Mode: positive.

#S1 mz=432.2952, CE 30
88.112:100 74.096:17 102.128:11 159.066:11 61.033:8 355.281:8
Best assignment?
Peaks explained: 102.128 C6H16N+, 88.112 C5H14N+, 74.096 C4H12N+. Ion formula probably C22H42NO7+. Elutes at 19.6 min.
Ranked candidates for C22H38O7 [M+NH4]+: Ascorbyl palmitate, CCCCCCCCCCCCCCCC(=O)OCC(O)C1OC(=O)C(O)=C1O: 14%; other: 86%

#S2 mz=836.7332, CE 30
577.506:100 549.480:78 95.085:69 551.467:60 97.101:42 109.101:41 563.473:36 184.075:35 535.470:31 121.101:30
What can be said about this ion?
Low-mass fragments fit 109.101 C8H13+, 97.101 C7H13+, 95.085 C7H11+. Elutes at 19.6 min.

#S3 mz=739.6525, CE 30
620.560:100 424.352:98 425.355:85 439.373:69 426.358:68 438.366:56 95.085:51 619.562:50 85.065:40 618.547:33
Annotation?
Low-mass fragments fit 95.085 C7H11+, 85.065 C5H9O+. Elutes at 19.6 min.

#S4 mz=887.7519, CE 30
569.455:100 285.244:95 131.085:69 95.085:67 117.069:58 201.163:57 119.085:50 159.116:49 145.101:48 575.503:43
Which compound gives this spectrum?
Low-mass fragments fit 131.085 C10H11+, 117.069 C9H9+, 95.085 C7H11+. Elutes at 19.6 min.

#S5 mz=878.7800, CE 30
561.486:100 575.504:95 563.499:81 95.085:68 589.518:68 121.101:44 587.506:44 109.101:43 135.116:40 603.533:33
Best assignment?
Peaks explained: 561.486 C36H65O4+, 95.085 C7H11+. Ion formula probably C54H104NO7+. Elutes at 19.6 min.

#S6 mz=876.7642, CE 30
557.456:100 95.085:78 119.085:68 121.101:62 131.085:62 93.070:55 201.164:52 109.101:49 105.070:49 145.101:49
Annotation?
Ion formula C54H102NO7+; adduct and structure open. This scan alone may not settle the call. The spectrum may be mixed. Elutes at 19.6 min.

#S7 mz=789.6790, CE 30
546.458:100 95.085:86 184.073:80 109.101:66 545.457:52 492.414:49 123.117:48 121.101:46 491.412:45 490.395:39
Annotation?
Low-mass fragments fit 123.117 C9H15+, 109.101 C8H13+, 95.085 C7H11+. Elutes at 19.6 min.

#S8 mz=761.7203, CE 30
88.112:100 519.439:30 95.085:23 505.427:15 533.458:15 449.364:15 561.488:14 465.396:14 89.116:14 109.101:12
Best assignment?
Low-mass fragments fit 109.101 C8H13+, 95.085 C7H11+, 88.112 C5H14N+. Elutes at 19.6 min.

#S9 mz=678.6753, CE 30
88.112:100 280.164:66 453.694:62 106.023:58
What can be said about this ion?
Ion formula probably C44H88NO3+. Much of the strong signal is not assigned to this ion. Elutes at 19.6 min.

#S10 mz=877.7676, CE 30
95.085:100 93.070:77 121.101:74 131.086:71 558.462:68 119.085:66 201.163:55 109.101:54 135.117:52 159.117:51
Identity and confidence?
Ion formula probably C54H102NO7+. Likely class: Glycerolipids. The selected precursor is its M+1 isotope peak. The spectrum may be mixed. Elutes at 19.6 min.

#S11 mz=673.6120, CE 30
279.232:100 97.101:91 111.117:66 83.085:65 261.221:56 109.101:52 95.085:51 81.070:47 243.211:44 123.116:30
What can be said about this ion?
Assigned ions: 279.232 C18H31O2+, 97.101 C7H13+. Ion formula probably C44H81O4+. Elutes at 19.6 min.

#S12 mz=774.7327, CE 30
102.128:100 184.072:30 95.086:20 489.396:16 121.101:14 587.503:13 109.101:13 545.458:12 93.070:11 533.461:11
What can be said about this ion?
Low-mass fragments fit 121.101 C9H13+, 102.128 C6H16N+, 95.086 C7H11+. The spectrum may be mixed. Elutes at 19.6 min.

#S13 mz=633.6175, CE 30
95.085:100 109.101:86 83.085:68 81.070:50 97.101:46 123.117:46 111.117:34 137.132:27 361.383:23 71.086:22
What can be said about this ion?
Ion formula probably C42H81O3+. Another ion of the same compound would help confirm this. Elutes at 19.6 min.

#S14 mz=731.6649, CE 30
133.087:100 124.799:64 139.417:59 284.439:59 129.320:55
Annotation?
Ion formula probably C46H87N2O4+. Another ion of the same compound would help confirm this. Elutes at 19.6 min.

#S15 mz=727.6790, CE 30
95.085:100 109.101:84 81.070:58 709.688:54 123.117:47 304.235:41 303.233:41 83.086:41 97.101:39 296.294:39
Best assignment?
Low-mass fragments fit 109.101 C8H13+, 95.085 C7H11+, 81.070 C6H9+. Ranked ion formulas (unconfirmed): C45H91O6+, score 0.16. Elutes at 19.6 min.

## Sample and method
Organism or sample type: Caenorhabditis elegans
Acquired on: Thermo Orbitrap ID-X Tribrid
Sample: time: day 1 adult; genotype: wild type; method: positive mode lipidomics, C18; material: whole worms (day 1 adults); medium: NGM plates with OP50, 51 mM NaCl; chromatography: Reversed phase; Thermo Accucore Vanquish C18+ UHPLC (100 x 2.1mm, 1.5um)
Title: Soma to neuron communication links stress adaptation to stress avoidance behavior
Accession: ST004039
